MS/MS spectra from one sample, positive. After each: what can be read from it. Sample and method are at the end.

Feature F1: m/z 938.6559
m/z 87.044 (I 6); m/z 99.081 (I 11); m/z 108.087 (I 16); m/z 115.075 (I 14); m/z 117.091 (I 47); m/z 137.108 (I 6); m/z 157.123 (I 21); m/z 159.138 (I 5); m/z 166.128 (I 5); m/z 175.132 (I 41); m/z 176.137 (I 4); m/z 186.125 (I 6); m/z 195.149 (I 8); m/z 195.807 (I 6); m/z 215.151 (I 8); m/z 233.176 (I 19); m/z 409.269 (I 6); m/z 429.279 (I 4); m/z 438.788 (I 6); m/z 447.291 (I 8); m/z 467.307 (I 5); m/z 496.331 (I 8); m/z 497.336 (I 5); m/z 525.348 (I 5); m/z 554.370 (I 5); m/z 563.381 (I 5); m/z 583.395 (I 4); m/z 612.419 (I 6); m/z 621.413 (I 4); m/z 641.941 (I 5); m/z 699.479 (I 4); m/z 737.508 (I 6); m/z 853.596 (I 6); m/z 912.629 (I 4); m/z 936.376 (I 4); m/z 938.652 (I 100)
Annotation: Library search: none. Formula: undetermined. By mass alone: 157.123 C9H17O2+, 137.108 C8H13N2+, 99.081 C6H11O+, 87.044 C4H7O2+. Elutes at 7.1 min.

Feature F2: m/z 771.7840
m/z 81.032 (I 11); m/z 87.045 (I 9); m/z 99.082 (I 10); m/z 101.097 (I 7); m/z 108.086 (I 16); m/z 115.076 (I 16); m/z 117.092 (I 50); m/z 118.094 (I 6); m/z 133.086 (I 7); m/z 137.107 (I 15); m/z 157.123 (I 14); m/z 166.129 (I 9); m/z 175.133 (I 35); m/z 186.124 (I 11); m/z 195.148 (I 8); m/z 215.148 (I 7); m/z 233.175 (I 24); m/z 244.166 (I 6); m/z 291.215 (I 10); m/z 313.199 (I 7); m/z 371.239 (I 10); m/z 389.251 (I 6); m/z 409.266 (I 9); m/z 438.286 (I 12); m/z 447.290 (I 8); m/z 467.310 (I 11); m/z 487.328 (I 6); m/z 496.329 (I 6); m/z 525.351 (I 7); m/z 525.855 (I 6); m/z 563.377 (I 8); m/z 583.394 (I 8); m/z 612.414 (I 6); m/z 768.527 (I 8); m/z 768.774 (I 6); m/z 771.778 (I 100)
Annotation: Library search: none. Formula: undetermined. By mass alone: 117.092 C6H13O2+, 115.076 C6H11O2+, 101.097 C6H13O+. Elutes at 7.4 min.

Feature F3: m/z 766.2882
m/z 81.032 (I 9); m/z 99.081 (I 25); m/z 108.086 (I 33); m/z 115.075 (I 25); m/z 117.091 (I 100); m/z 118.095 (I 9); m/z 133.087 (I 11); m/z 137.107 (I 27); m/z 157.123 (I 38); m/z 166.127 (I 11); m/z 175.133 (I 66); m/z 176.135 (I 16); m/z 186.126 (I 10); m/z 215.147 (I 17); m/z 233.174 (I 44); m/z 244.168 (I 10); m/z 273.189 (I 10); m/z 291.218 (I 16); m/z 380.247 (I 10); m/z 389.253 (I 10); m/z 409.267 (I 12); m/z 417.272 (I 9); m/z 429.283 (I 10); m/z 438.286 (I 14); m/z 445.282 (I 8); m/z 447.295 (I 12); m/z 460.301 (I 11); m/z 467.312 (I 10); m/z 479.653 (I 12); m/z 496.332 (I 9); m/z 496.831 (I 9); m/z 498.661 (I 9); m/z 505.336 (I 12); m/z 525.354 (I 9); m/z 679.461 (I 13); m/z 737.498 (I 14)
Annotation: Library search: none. Formula: undetermined. By mass alone: 157.123 C9H17O2+, 137.107 C8H13N2+, 99.081 C6H11O+. Elutes at 7.2 min.

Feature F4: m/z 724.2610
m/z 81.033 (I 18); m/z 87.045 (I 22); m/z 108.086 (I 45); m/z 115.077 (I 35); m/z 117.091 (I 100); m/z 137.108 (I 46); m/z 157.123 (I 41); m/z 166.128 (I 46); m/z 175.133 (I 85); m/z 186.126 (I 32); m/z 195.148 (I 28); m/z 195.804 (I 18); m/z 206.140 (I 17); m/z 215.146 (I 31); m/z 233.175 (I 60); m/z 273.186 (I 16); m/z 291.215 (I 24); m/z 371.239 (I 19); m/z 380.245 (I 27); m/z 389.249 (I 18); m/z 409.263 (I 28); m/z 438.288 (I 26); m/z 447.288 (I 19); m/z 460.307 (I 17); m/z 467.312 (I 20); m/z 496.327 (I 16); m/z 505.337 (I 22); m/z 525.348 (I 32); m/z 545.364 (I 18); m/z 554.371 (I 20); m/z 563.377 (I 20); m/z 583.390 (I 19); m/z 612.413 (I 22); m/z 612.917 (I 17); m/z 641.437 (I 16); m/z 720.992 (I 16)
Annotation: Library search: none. Formula: undetermined. By mass alone: 157.123 C9H17O2+, 137.108 C8H13N2+, 87.045 C4H7O2+. Elutes at 7.2 min.

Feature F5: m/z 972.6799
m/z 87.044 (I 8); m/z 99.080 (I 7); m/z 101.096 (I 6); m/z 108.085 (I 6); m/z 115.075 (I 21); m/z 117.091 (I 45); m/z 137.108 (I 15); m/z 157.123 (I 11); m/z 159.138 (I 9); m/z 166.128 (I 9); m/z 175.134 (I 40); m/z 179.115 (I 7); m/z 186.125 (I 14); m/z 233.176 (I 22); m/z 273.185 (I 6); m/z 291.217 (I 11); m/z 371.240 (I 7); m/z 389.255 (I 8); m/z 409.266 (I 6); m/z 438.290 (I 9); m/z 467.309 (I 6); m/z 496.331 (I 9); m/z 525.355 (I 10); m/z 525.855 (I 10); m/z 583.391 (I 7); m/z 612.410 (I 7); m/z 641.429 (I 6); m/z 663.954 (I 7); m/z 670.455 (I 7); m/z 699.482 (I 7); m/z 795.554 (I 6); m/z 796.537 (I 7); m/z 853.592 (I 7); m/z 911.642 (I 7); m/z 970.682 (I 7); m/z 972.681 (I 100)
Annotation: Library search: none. Formula: undetermined. By mass alone: 159.138 C9H19O2+, 157.123 C9H17O2+, 137.108 C8H13N2+, 101.096 C6H13O+, 87.044 C4H7O2+. Elutes at 7.3 min.

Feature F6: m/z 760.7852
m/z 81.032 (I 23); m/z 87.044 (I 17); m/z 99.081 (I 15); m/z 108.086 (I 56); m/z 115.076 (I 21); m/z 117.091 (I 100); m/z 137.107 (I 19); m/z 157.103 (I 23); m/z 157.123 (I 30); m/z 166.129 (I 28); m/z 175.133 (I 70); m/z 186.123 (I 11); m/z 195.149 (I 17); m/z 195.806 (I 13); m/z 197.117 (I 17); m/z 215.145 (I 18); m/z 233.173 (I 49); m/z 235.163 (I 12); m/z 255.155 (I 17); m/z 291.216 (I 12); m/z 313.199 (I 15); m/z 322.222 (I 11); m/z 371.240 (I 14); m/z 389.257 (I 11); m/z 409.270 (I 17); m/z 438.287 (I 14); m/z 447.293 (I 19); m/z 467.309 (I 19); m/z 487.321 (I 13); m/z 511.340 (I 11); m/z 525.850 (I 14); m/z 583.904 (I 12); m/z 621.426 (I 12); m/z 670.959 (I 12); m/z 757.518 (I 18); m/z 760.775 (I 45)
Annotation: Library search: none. Formula: undetermined. By mass alone: 157.123 C9H17O2+, 137.107 C8H13N2+, 117.091 C6H13O2+, 115.076 C6H11O2+, 99.081 C6H11O+, 87.044 C4H7O2+. Elutes at 7.1 min.

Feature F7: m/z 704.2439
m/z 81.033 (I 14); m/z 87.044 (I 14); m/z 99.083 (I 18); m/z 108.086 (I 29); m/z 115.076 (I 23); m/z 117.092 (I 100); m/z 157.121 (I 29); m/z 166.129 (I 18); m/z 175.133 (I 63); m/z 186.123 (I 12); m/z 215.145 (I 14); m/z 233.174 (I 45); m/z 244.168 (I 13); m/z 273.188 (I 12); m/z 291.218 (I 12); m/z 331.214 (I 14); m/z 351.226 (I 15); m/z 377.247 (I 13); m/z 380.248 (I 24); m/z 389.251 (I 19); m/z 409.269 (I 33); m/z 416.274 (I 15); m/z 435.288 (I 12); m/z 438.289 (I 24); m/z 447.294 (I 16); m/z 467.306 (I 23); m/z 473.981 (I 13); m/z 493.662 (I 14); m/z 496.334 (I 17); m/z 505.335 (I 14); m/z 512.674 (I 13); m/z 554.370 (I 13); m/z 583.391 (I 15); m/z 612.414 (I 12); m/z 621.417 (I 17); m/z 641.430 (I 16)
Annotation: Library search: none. Formula: undetermined. By mass alone: 117.092 C6H13O2+, 115.076 C6H11O2+, 87.044 C4H7O2+. Elutes at 7.3 min.

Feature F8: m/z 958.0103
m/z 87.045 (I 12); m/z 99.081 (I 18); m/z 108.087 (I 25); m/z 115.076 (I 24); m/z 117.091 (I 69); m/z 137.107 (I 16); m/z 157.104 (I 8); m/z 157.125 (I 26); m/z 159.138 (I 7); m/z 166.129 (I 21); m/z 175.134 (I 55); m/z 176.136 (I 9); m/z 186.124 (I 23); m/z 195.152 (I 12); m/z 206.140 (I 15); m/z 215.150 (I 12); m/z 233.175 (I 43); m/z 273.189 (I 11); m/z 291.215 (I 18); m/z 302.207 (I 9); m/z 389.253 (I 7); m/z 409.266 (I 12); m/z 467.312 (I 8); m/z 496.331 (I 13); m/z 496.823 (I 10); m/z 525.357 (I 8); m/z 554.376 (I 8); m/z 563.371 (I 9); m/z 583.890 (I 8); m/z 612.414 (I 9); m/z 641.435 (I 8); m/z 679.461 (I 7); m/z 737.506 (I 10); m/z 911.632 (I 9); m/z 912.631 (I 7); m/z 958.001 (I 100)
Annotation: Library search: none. Formula: undetermined. By mass alone: 137.107 C8H13N2+, 117.091 C6H13O2+, 115.076 C6H11O2+, 99.081 C6H11O+, 87.045 C4H7O2+. Elutes at 7.4 min.

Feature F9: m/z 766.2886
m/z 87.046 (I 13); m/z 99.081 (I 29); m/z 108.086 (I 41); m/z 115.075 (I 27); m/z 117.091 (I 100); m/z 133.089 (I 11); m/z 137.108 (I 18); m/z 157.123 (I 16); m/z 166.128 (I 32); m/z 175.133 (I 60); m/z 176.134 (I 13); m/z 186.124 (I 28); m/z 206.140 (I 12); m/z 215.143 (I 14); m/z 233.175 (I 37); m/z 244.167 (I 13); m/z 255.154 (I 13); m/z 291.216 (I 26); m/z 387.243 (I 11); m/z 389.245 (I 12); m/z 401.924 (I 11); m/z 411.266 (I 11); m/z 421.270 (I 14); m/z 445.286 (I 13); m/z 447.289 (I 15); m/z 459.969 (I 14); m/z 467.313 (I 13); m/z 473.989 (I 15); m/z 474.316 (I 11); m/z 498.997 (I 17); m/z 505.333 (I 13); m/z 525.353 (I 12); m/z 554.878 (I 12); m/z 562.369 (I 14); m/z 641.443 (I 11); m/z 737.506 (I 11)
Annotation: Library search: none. Formula: undetermined. By mass alone: 157.123 C9H17O2+, 137.108 C8H13N2+, 99.081 C6H11O+. Elutes at 7.2 min.

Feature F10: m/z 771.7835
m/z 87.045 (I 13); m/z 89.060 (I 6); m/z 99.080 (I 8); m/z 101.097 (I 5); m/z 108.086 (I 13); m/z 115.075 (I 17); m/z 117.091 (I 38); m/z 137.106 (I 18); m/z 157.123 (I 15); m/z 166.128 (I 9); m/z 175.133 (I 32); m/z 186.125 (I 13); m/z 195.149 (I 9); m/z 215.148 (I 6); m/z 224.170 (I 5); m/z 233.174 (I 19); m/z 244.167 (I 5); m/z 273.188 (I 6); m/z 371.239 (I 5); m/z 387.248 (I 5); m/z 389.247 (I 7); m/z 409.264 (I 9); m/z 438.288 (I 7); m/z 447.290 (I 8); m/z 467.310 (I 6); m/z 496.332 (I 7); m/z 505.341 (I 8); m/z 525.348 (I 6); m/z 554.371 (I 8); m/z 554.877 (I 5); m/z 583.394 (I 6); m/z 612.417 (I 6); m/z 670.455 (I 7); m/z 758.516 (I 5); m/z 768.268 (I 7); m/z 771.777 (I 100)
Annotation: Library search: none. Formula: undetermined. By mass alone: 157.123 C9H17O2+, 117.091 C6H13O2+, 89.060 C4H9O2+, 87.045 C4H7O2+. Elutes at 7.3 min.

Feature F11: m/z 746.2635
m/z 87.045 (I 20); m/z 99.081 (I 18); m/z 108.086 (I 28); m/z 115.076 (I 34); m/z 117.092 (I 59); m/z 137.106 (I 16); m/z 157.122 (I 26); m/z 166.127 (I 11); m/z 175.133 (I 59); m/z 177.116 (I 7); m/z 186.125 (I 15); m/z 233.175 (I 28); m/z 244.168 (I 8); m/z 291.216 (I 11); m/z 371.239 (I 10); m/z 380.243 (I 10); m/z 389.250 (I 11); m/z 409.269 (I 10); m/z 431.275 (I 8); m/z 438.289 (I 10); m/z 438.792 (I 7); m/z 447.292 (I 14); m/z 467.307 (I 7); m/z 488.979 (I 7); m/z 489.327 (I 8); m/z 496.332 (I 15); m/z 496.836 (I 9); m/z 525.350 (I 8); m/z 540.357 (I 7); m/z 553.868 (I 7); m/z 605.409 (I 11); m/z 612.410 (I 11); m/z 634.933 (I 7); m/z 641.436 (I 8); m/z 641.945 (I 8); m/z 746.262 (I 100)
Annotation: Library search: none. Tentative formulas, best first: C29H49NO19P+ (score 0.16, explains 78%). By mass alone: 117.092 C6H13O2+, 115.076 C6H11O2+, 99.081 C6H11O+, 87.045 C4H7O2+. Elutes at 7.3 min.

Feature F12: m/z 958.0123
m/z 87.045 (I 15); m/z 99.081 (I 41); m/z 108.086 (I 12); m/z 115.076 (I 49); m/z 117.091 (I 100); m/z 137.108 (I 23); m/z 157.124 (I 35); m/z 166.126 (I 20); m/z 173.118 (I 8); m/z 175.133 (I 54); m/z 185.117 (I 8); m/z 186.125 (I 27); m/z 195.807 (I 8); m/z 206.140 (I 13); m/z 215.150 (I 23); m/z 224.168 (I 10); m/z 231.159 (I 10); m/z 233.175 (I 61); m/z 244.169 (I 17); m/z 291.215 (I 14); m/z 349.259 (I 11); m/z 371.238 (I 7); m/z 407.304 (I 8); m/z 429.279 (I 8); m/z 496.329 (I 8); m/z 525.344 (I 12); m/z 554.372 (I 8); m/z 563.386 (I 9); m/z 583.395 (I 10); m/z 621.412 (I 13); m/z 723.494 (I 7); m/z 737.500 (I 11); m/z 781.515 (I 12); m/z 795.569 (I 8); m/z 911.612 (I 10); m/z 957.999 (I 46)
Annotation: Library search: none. Formula: undetermined. By mass alone: 137.108 C8H13N2+, 115.076 C6H11O2+, 99.081 C6H11O+, 87.045 C4H7O2+. Elutes at 7.2 min.

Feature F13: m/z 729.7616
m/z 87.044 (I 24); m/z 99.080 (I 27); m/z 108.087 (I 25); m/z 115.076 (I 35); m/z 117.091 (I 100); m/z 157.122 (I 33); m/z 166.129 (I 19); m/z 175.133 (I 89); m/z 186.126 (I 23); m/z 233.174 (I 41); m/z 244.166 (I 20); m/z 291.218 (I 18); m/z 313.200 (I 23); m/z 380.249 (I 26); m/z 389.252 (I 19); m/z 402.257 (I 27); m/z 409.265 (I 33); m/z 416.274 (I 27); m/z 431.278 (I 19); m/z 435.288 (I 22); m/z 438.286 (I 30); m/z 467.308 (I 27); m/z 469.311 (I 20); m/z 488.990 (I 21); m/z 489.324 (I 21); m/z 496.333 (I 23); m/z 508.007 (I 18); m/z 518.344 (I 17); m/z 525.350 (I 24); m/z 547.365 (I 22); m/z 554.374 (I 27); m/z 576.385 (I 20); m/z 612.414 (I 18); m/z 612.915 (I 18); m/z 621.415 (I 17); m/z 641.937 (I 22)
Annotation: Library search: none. Formula: undetermined. By mass alone: 117.091 C6H13O2+, 115.076 C6H11O2+, 87.044 C4H7O2+. Elutes at 7.3 min.

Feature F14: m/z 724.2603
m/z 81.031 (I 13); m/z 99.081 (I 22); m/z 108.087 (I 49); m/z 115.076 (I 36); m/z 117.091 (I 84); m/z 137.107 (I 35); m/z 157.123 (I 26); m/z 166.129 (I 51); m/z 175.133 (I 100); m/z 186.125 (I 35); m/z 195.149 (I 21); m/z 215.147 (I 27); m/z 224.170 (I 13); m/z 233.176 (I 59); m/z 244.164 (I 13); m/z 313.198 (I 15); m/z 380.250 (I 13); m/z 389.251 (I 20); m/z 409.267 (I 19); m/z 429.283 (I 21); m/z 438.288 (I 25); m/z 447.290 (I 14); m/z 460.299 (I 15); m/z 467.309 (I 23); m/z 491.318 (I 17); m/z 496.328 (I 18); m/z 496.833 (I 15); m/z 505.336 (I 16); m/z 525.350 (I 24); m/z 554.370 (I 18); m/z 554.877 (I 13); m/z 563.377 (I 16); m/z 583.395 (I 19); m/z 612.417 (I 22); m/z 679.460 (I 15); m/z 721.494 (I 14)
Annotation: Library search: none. Formula: undetermined. By mass alone: 137.107 C8H13N2+, 117.091 C6H13O2+, 115.076 C6H11O2+, 99.081 C6H11O+. Elutes at 7.2 min.

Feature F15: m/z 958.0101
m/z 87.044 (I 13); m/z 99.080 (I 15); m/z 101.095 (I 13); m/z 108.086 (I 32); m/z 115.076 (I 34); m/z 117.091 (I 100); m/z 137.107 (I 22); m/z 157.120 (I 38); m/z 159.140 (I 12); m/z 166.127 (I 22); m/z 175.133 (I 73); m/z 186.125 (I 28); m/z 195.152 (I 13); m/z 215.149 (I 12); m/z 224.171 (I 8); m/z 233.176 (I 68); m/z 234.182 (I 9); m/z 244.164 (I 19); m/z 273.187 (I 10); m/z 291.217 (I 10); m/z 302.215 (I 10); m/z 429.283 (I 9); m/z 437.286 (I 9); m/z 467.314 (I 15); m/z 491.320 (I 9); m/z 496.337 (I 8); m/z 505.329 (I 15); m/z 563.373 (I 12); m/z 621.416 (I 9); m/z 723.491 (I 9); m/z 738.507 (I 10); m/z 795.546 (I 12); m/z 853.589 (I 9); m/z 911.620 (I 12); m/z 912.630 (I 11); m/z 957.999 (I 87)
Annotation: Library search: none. Formula: undetermined. By mass alone: 137.107 C8H13N2+, 117.091 C6H13O2+, 115.076 C6H11O2+, 87.044 C4H7O2+. Elutes at 7.3 min.

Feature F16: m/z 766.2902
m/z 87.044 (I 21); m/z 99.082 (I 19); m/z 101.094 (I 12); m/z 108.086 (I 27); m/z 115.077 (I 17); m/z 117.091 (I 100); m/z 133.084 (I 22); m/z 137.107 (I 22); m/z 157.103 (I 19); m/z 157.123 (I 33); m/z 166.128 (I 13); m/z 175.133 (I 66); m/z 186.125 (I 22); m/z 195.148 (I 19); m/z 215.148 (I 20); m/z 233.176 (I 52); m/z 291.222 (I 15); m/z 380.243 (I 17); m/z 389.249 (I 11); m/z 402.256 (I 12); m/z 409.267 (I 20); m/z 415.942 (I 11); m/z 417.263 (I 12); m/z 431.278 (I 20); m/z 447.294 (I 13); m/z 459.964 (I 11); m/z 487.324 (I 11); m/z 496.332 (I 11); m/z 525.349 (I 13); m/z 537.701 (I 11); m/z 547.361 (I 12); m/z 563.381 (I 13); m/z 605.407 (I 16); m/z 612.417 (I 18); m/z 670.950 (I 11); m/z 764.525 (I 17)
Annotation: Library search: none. Formula: undetermined. By mass alone: 157.123 C9H17O2+, 137.107 C8H13N2+, 117.091 C6H13O2+, 87.044 C4H7O2+. Elutes at 7.1 min.

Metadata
Sample origin: Escherichia coli
MS platform: impact HD
Sample: extract: methanol-water (4:1)
Study: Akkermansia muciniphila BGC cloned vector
